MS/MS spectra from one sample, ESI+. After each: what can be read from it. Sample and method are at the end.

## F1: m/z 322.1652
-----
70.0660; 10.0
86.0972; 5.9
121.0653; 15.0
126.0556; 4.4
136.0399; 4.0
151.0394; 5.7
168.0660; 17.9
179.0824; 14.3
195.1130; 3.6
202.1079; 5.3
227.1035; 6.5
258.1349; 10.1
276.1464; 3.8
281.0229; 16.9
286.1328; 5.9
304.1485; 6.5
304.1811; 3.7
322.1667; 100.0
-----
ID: Reads as calcium adduct ion (CaC12H27N4O2Na+). Retention 5.8 min.

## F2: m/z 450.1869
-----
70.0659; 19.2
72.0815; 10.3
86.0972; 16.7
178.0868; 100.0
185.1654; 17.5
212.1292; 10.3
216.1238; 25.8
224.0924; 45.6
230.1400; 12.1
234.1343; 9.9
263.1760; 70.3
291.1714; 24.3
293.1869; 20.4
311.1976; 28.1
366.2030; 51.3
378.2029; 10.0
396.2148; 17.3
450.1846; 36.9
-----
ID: Ranked ion formulas (unconfirmed): C21H28N3O8+, score 0.65. If right, neutral C21H27N3O8, [M+H]+. If C21H28N3O8+: main product ions: 378.2029 C19H28N3O5+, 366.2030 C18H28N3O5+, 293.1869 C16H25N2O3+, 291.1714 C16H23N2O3+, 263.1760 C15H23N2O2+, 234.1343 C10H20NO5+, 230.1400 C11H20NO4+, 224.0924 C11H14NO4+, 216.1238 C10H18NO4+, 212.1292 C11H18NO3+, 185.1654 C10H21N2O+, 178.0868 C10H12NO2+, 86.0972 C5H12N+, 72.0815 C4H10N+, 70.0659 C4H8N+. Retention 5.8 min.

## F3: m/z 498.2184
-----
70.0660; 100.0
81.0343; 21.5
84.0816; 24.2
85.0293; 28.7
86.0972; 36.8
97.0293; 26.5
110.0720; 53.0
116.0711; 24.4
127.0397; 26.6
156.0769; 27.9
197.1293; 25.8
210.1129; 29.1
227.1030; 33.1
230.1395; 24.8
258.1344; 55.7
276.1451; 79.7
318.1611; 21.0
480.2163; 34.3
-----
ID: Ion formula probably C20H36NO13+. Retention 5.8 min.
Assigned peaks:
70.0660: C4H8N+
81.0343: C5H5O+
84.0816: C5H10N+
85.0293: C4H5O2+
86.0972: C5H12N+
97.0293: C5H5O2+
116.0711: C5H10NO2+
127.0397: C6H7O3+
210.1129: C11H16NO3+
230.1395: C11H20NO4+
258.1344: C12H20NO5+
276.1451: C12H22NO6+

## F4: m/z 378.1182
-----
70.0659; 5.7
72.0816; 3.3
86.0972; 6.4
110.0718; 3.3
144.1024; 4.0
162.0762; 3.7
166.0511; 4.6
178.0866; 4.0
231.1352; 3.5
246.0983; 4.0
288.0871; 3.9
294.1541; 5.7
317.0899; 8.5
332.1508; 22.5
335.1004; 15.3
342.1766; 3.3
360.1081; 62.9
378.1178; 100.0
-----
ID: Fragments with one fitting formula: 144.1024 C7H14NO2+, 110.0718 C5H8N3+, 86.0972 C5H12N+, 72.0816 C4H10N+, 70.0659 C4H8N+. Retention 5.8 min.

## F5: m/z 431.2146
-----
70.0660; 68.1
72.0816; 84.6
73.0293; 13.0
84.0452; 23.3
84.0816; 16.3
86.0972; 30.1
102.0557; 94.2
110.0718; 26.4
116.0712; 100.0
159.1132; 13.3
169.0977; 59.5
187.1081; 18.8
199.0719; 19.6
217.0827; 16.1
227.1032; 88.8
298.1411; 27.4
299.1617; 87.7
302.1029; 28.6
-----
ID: Ion formula probably C18H31N4O8+. This ion alone may not settle the call. Retention 5.8 min.
Assigned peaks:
70.0660: C4H8N+
72.0816: C4H10N+
73.0293: C3H5O2+
84.0452: C4H6NO+
84.0816: C5H10N+
86.0972: C5H12N+
102.0557: C4H8NO2+
110.0718: C5H8N3+
116.0712: C5H10NO2+
159.1132: C7H15N2O2+
169.0977: C8H13N2O2+
187.1081: C8H15N2O3+
199.0719: C8H11N2O4+
217.0827: C8H13N2O5+
227.1032: C10H15N2O4+
298.1411: C13H20N3O5+ loss of C5H11NO3
299.1617: C14H23N2O5+ loss of C4H8N2O3
302.1029: C16H16NO5+ loss of C2H15N3O3

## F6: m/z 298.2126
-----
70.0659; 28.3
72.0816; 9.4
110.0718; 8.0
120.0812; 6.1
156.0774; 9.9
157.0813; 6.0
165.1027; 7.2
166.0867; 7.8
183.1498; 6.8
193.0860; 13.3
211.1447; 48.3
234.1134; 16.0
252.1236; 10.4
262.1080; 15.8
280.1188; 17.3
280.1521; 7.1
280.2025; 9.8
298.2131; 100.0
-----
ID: Losses from the precursor: H2O to 280.2025. Fragments with one fitting formula: 165.1027 C9H13N2O+, 156.0774 C6H10N3O2+, 120.0812 C8H10N+, 110.0718 C5H8N3+, 72.0816 C4H10N+, 70.0659 C4H8N+. Retention 5.8 min.

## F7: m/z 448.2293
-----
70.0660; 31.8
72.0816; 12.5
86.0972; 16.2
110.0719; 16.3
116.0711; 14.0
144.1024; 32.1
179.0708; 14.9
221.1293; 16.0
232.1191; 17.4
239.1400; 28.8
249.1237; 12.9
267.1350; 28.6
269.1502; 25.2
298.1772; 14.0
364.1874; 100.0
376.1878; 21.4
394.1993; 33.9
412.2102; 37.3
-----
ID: Ranked ion formulas (unconfirmed): C19H34N3O9+, score 0.31. Losses from the precursor: 2 H2O to 412.2102, 3 H2O to 394.1993. Fragments with one fitting formula: 144.1024 C7H14NO2+, 116.0711 C5H10NO2+, 110.0719 C5H8N3+, 86.0972 C5H12N+, 72.0816 C4H10N+, 70.0660 C4H8N+. Retention 5.8 min.

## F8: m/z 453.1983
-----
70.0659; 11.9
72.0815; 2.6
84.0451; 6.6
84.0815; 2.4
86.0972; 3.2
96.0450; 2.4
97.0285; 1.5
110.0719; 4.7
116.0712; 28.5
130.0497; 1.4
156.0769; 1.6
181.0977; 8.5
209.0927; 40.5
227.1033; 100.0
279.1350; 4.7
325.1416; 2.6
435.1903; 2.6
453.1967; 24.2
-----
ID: Ion formula probably C20H29N4O8+. This ion alone may not settle the call. Retention 5.8 min.
Assigned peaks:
70.0659: C4H8N+
84.0451: C4H6NO+
110.0719: C5H8N3+
116.0712: C5H10NO2+
181.0977: C9H13N2O2+
209.0927: C10H13N2O3+
227.1033: C10H15N2O4+
279.1350: C14H19N2O4+ loss of C6H10N2O4
453.1967: C20H29N4O8+ precursor

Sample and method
Source given for the study: cereal vinegar sediment (food)
MS platform: Q Exactive HF-X
Preparation in this study: 100 mg sediment extracted with 80% methanol containing 2-chlorophenylalanine, bead grinding, ultrasonication, centrifugation, 0.22 um filtration. Vanquish UHPLC, HSS T3 column, Q Exactive HF-X, positive mode, DDA HCD.
Sample metadata: material: cereal vinegar sediment; extract: 80% methanol; method: positive mode, HSS T3, Q Exactive HF-X
Project: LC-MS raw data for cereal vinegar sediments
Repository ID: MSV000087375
